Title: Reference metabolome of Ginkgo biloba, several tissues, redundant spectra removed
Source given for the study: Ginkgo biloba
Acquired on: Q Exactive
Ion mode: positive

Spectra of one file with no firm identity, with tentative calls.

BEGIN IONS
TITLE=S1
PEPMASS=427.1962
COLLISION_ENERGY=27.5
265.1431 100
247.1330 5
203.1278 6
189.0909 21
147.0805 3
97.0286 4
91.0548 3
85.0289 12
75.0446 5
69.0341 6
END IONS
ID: C21H31O9+; most likely C21H30O9 as [M+H]+. No structure assigned.
Peak formulas, by exact mass: 69.0341 = C4H5O+; 75.0446 = C3H7O2+; 85.0289 = C4H5O2+; 189.0909 = C12H13O2+; 203.1278 = C10H19O4+; 247.1330 = C15H19O3+; 265.1431 = C15H21O4+

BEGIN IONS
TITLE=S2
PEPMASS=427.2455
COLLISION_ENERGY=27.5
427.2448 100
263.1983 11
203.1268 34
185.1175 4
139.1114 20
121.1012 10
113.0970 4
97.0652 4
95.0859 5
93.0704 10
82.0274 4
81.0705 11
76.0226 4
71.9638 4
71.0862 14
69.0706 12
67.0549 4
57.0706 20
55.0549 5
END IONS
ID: Low-mass fragments fit 121.1012 C9H13+, 97.0652 C6H9O+, 95.0859 C7H11+, 93.0704 C7H9+, 81.0705 C6H9+.

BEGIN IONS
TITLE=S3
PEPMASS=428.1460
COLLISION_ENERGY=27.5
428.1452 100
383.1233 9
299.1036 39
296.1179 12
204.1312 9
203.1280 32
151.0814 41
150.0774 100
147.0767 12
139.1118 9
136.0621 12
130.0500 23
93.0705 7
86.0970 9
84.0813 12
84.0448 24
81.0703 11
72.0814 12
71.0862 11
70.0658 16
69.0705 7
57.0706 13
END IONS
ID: Neutral losses: C5H7NO3 to 299.1036. Low-mass fragments fit 150.0774 C6H8N5+, 147.0767 C5H11N2O3+, 139.1118 C9H15O+, 136.0621 C5H6N5+, 130.0500 C5H8NO3+, 93.0705 C7H9+, 86.0970 C5H12N+, 84.0813 C5H10N+, 84.0448 C4H6NO+, 81.0703 C6H9+, 72.0814 C4H10N+, 70.0658 C4H8N+. Often a marker: 84.0448 (glutamate or glutamine fragment), 70.0658 (proline immonium); isomers are possible.

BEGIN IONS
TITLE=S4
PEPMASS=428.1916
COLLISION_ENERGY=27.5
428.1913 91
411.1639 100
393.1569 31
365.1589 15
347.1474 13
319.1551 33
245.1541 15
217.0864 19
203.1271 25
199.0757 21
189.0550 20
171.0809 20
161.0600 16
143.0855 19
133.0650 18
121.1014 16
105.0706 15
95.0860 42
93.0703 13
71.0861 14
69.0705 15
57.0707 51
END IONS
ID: The ion is C20H30NO9+.
Peak formulas, by exact mass: 57.0707 = C4H9+; 69.0705 = C5H9+; 71.0861 = C5H11+; 93.0703 = C7H9+; 95.0860 = C7H11+; 105.0706 = C8H9+; 121.1014 = C9H13+; 133.0650 = C9H9O+; 143.0855 = C11H11+; 161.0600 = C10H9O2+; 171.0809 = C12H11O+; 189.0550 = C11H9O3+; 199.0757 = C13H11O2+; 203.1271 = C10H19O4+; 217.0864 = C13H13O3+; 245.1541 = C16H21O2+; 319.1551 = C18H23O5+; 365.1589 = C19H25O7+ (CH5NO2 lost); 428.1913 = precursor

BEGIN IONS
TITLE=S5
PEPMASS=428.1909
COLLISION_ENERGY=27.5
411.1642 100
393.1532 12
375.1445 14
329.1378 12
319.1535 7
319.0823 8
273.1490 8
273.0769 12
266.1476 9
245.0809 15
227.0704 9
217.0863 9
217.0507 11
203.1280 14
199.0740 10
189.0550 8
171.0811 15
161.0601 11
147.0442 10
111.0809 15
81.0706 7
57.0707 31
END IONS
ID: Ion formula probably C20H30NO9+.
Peak formulas, by exact mass: 57.0707 = C4H9+; 81.0706 = C6H9+; 111.0809 = C7H11O+; 147.0442 = C9H7O2+; 161.0601 = C10H9O2+; 171.0811 = C12H11O+; 189.0550 = C11H9O3+; 203.1280 = C10H19O4+; 217.0507 = C12H9O4+; 217.0863 = C13H13O3+; 227.0704 = C14H11O3+; 273.1490 = C17H21O3+; 319.1535 = C18H23O5+; 329.1378 = C19H21O5+ (CH9NO4 lost); 375.1445 = C20H23O7+ (2 H2O + NH3 lost); 411.1642 = C20H27O9+ (NH3 lost)

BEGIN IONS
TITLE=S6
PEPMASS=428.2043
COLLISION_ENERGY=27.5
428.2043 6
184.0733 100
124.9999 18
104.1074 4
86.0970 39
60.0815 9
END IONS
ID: Likely the lipid LPC 9:1;O2 (C17H34NO9P, [M+H]+).
Peak formulas, by exact mass: 60.0815 = C3H10N+; 86.0970 = C5H12N+; 104.1074 = C5H14NO+; 124.9999 = C2H6O4P+; 184.0733 = C5H15NO4P+; 428.2043 = precursor

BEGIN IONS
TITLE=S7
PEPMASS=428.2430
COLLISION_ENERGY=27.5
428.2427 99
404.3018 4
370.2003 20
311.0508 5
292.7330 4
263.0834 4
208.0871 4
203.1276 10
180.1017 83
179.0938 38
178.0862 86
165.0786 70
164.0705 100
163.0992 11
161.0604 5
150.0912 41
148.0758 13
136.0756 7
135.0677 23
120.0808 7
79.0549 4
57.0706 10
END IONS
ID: C25H34NO5+; most likely C25H33NO5 as [M+H]+. No structure assigned.
Peak formulas, by exact mass: 57.0706 = C4H9+; 79.0549 = C6H7+; 120.0808 = C8H10N+; 135.0677 = C8H9NO+•; 136.0756 = C8H10NO+; 148.0758 = C9H10NO+; 150.0912 = C9H12NO+; 161.0604 = C10H9O2+; 163.0992 = C10H13NO+•; 164.0705 = C9H10NO2+; 165.0786 = C9H11NO2+•; 178.0862 = C10H12NO2+; 179.0938 = C10H13NO2+•; 180.1017 = C10H14NO2+; 203.1276 = C10H19O4+; 428.2427 = precursor
Chance of each structure for C25H33NO5 [M+H]+: CCCC(=NOCC)C1=C(OC(C)=O)CC(c2c(C)c(C)c(C)c3c2OCC3)CC1=O, p=0.34; CCC1=COC(CC)N1C#CC(CC(=O)OC)c1ccc(OC)c(OC2CCCC2)c1, p=0.07; CC=CCOc1cc(C)c(OCCCOc2ccc(C(C)=NOC)cc2OC)c(C)c1, p=0.05; CC=CCOc1cc(C)c(OCCCOc2ccc(OCC(C)=NOC)cc2)c(C)c1, p=0.04; CCC(CC(=N)c1ccc(OC)c(OCCCCCc2ccccc2)c1)(OC)C(=O)O, p=0.03; other, p=0.47

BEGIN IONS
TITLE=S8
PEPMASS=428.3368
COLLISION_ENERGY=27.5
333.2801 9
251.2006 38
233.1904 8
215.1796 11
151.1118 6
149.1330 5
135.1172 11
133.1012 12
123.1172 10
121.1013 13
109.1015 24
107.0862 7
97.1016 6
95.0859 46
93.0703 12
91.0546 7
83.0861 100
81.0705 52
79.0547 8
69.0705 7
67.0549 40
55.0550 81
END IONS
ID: C24H46NO5+; most likely C24H42O5 as [M+NH4]+. No structure assigned.
Peak formulas, by exact mass: 55.0550 = C4H7+; 67.0549 = C5H7+; 69.0705 = C5H9+; 79.0547 = C6H7+; 81.0705 = C6H9+; 83.0861 = C6H11+; 91.0546 = C7H7+; 93.0703 = C7H9+; 95.0859 = C7H11+; 97.1016 = C7H13+; 107.0862 = C8H11+; 109.1015 = C8H13+; 121.1013 = C9H13+; 123.1172 = C9H15+; 133.1012 = C10H13+; 135.1172 = C10H15+; 149.1330 = C11H17+; 151.1118 = C10H15O+; 215.1796 = C16H23+; 233.1904 = C16H25O+; 251.2006 = C16H27O2+; 333.2801 = C22H37O2+ (C2H9NO3 lost)

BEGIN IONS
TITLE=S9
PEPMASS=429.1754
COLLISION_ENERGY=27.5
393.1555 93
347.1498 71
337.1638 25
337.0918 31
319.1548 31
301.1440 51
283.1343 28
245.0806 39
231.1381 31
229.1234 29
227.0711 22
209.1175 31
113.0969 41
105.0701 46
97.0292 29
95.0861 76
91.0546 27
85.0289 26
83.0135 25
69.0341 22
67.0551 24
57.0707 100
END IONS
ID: Ion formula probably C20H29O10+.
Peak formulas, by exact mass: 57.0707 = C4H9+; 67.0551 = C5H7+; 69.0341 = C4H5O+; 83.0135 = C4H3O2+; 85.0289 = C4H5O2+; 91.0546 = C7H7+; 95.0861 = C7H11+; 97.0292 = C5H5O2+; 105.0701 = C8H9+; 113.0969 = C7H13O+; 209.1175 = C12H17O3+; 227.0711 = C14H11O3+; 229.1234 = C15H17O2+; 231.1381 = C15H19O2+; 301.1440 = C18H21O4+; 319.1548 = C18H23O5+; 347.1498 = C19H23O6+ (CH6O4 lost); 393.1555 = C20H25O8+ (2 H2O lost)

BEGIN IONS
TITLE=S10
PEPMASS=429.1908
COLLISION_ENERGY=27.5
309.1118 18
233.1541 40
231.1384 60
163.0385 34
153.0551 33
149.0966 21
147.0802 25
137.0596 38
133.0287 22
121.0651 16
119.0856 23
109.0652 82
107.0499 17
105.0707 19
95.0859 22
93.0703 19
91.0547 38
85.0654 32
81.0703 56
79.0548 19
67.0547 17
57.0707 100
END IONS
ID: Ion formula probably C24H29O7+.
Peak formulas, by exact mass: 57.0707 = C4H9+; 67.0547 = C5H7+; 79.0548 = C6H7+; 81.0703 = C6H9+; 85.0654 = C5H9O+; 91.0547 = C7H7+; 93.0703 = C7H9+; 95.0859 = C7H11+; 105.0707 = C8H9+; 107.0499 = C7H7O+; 109.0652 = C7H9O+; 119.0856 = C9H11+; 121.0651 = C8H9O+; 133.0287 = C8H5O2+; 137.0596 = C8H9O2+; 147.0802 = C10H11O+; 149.0966 = C10H13O+; 153.0551 = C8H9O3+; 163.0385 = C9H7O3+; 231.1384 = C15H19O2+; 233.1541 = C15H21O2+; 309.1118 = C19H17O4+

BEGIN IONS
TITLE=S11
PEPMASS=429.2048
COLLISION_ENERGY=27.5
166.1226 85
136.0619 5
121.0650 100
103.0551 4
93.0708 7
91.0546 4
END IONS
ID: Low-mass fragments fit 166.1226 C10H16NO+, 136.0619 C5H6N5+, 121.0650 C8H9O+. Ranked ion formulas (unconfirmed): C22H30N4O3P+ (score 0.12, explains 82%).

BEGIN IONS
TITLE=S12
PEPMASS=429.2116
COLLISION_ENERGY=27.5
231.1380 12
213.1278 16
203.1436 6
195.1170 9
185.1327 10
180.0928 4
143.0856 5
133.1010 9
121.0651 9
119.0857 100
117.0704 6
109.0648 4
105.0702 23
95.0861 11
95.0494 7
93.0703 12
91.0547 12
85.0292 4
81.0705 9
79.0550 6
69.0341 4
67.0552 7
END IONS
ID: Ion formula probably C21H33O9+.
Peak formulas, by exact mass: 67.0552 = C5H7+; 69.0341 = C4H5O+; 79.0550 = C6H7+; 81.0705 = C6H9+; 91.0547 = C7H7+; 93.0703 = C7H9+; 95.0494 = C6H7O+; 95.0861 = C7H11+; 105.0702 = C8H9+; 117.0704 = C9H9+; 119.0857 = C9H11+; 121.0651 = C8H9O+; 133.1010 = C10H13+; 143.0856 = C11H11+; 185.1327 = C14H17+; 195.1170 = C15H15+; 203.1436 = C14H19O+; 213.1278 = C15H17O+; 231.1380 = C15H19O2+

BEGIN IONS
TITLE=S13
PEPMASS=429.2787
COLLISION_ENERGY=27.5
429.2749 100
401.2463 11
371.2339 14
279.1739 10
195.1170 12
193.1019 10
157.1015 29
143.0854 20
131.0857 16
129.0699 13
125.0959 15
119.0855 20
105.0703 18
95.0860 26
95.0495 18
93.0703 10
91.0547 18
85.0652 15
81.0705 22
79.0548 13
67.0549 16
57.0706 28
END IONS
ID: Low-mass fragments fit 157.1015 C12H13+, 143.0854 C11H11+, 131.0857 C10H11+, 129.0699 C10H9+, 125.0959 C8H13O+, 119.0855 C9H11+, 105.0703 C8H9+, 95.0860 C7H11+, 95.0495 C6H7O+, 93.0703 C7H9+, 91.0547 C7H7+, 85.0652 C5H9O+, 81.0705 C6H9+, 79.0548 C6H7+. Often a marker: 91.0547 (benzyl or tropylium); isomers are possible.

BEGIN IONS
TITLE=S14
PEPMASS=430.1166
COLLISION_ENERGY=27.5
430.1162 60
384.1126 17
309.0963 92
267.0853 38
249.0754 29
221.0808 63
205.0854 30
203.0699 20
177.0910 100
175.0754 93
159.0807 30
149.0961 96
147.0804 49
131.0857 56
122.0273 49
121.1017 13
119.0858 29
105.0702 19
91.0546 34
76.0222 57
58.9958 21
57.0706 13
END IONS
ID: Ion formula probably C18H24NO9S+.
Peak formulas, by exact mass: 57.0706 = C4H9+; 58.9958 = C2H3S+; 76.0222 = C2H6NS+; 91.0546 = C7H7+; 105.0702 = C8H9+; 119.0858 = C9H11+; 121.1017 = C9H13+; 122.0273 = C3H8NO2S+; 131.0857 = C10H11+; 147.0804 = C10H11O+; 149.0961 = C10H13O+; 159.0807 = C11H11O+; 175.0754 = C11H11O2+; 177.0910 = C11H13O2+; 203.0699 = C12H11O3+; 205.0854 = C12H13O3+; 221.0808 = C12H13O4+; 249.0754 = C13H13O5+; 309.0963 = C15H17O7+; 384.1126 = C17H22NO7S+ (CH2O2 lost); 430.1162 = precursor

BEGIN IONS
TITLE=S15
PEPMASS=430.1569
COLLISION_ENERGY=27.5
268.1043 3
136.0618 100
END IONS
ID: Tentatively Nc1ncnc2c1ncn2C1OC(CO)C(OC2OC(CO)C(O)C(O)C2O)C1O or a related isomer (C16H23N5O9, [M+H]+).
Peak formulas, by exact mass: 136.0618 = C5H6N5+
Chance of each structure for C16H23N5O9 [M+H]+: Nc1ncnc2c1ncn2C1OC(CO)C(OC2OC(CO)C(O)C(O)C2O)C1O, p=0.24; Nc1ncnc2c1ncn2C1OC(COC2OC(CO)C(O)C(O)C2O)C(O)C1O (in silico), p=0.07; other, p=0.69
